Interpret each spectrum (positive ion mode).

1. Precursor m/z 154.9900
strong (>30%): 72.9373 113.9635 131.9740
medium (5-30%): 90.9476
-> Reads as inorganic or metal-containing ion. It comes off at 79 s.

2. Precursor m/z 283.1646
strong (>30%): 283.1645 [C14H23N2O4+ (precursor)]
medium (5-30%): 83.0603 [C4H7N2+] 183.1128 [C9H15N2O2+]
weak (<5%): 55.0547 [C4H7+] 58.9719 115.0326
-> Best ion formula, uncertain: C14H23N2O4+. This scan alone may not settle the call. It comes off at 70 s.

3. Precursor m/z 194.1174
strong (>30%): 135.0438 [C8H7O2+ (C3H9N lost)] 194.1171 [C11H16NO2+ (precursor)]
medium (5-30%): 58.0655 [C3H8N+]
-> Tentatively (4-carboxyphenyl)methyl-trimethylazanium, C[N+](C)(C)Cc1ccc(C(=O)O)cc1 (C11H16NO2, [M]+). It comes off at 45 s.
Ranked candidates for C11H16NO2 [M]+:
(4-carboxyphenyl)methyl-trimethylazanium, C[N+](C)(C)Cc1ccc(C(=O)O)cc1 (0.58)
(3-carboxyphenyl)methyl-trimethylazanium, C[N+](C)(C)Cc1cccc(C(=O)O)c1 (0.06)
not listed (0.36)

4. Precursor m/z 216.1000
strong (>30%): 121.0646 [C8H9O+ (C5H5NO lost)]
medium (5-30%): 70.0654 [C4H8N+] 96.0442 [C5H6NO+] 157.0255 170.1549 198.1139 216.1023 [C13H14NO2+ (precursor)]
weak (<5%): 122.0681
-> Ion C13H14NO2+, likely [M+H]+ of C13H13NO2; structure open. It comes off at 43 s.

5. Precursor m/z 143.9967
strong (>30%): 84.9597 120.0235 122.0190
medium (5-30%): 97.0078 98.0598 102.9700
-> Reads as inorganic or metal-containing ion. This scan alone may not settle the call. It comes off at 64 s.

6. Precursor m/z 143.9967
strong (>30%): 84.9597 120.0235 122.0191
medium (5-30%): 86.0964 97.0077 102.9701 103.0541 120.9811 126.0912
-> Reads as inorganic or metal-containing ion. This scan alone may not settle the call. It comes off at 42 s.

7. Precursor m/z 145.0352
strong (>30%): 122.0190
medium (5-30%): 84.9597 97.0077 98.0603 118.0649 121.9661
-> No formula scored well. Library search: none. It comes off at 64 s.

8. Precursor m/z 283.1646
strong (>30%): 283.1648 [C14H23N2O4+ (precursor)]
medium (5-30%): 55.0546 [C4H7+] 83.0605 [C4H7N2+] 101.0597 [C5H9O2+] 183.1123 [C9H15N2O2+]
weak (<5%): 70.0173 81.0796
-> Best ion formula, uncertain: C14H23N2O4+. It comes off at 49 s.
Ranked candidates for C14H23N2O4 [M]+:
Cc1n(CCCCC(=O)O)cc[n+]1CCCCC(=O)O (in silico) (0.16)
not listed (0.84)

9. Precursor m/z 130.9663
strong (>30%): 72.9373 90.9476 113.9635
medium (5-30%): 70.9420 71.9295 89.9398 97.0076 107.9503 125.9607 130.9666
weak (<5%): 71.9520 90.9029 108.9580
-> Reads as inorganic or metal-containing ion. It comes off at 84 s.

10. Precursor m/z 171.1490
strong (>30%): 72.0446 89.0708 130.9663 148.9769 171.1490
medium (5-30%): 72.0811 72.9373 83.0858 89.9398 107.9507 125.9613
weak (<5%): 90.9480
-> Best ion formula, uncertain: C9H19N2O+. Much of the strong signal is not assigned to this ion. It comes off at 78 s.

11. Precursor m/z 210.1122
strong (>30%): 96.0441 [C5H6NO+] 210.1120 [C11H16NO3+ (precursor)]
medium (5-30%): 182.0440
-> Ion formula C11H16NO3+; adduct and structure open. This scan alone may not settle the call. It comes off at 83 s.

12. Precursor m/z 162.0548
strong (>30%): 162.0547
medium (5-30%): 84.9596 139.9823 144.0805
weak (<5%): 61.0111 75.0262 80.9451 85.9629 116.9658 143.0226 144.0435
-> Best ion formula, uncertain: C9H8NO2+. This scan alone may not settle the call. It comes off at 74 s.

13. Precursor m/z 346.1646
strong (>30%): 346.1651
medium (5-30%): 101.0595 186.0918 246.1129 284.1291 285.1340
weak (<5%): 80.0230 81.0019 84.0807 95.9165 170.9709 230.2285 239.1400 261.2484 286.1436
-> Best ion formula, uncertain: C19H24NO5+. This scan alone may not settle the call. It comes off at 61 s.

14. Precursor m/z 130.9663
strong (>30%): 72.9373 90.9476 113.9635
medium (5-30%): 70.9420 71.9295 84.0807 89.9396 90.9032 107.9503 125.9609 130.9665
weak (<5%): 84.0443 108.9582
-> Reads as inorganic or metal-containing ion. It comes off at 63 s.

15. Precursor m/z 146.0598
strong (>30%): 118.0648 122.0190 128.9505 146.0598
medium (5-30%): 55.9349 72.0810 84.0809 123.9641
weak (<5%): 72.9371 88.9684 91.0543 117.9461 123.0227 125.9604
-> Ion formula C9H8NO+; adduct and structure open. This scan alone may not settle the call. It comes off at 65 s.

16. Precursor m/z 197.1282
strong (>30%): 84.0808 [C5H10N+] 134.0962 [C9H12N+ (CH5NO2 lost)]
medium (5-30%): 130.0861 [C6H12NO2+ (piece *CCCCC(N)C(=O)O)] 174.9851 197.1283 [C10H17N2O2+ (precursor)]
weak (<5%): 135.0999
-> Likely alpha-Amino-1H-pyrrole-1-hexanoic acid, NC(CCCCn1cccc1)C(=O)O (C10H16N2O2, [M+H]+). Class: Carboxylic acids and derivatives. It comes off at 84 s.
Ranked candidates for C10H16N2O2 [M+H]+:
alpha-Amino-1H-pyrrole-1-hexanoic acid, NC(CCCCn1cccc1)C(=O)O (0.72)
not listed (0.28)

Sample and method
Organism or sample type: Rattus norvegicus
MS platform: Q Exactive
Study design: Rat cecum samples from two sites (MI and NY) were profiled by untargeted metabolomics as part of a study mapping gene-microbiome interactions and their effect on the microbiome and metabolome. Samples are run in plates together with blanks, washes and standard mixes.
Material: cecum
Extract: 50% MeOH
Setting: site MI
Method: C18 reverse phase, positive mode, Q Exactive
Project: CMI - SEED - Cecum Metabolomics
Keywords: rat, cecum, SEED, CMI
MassIVE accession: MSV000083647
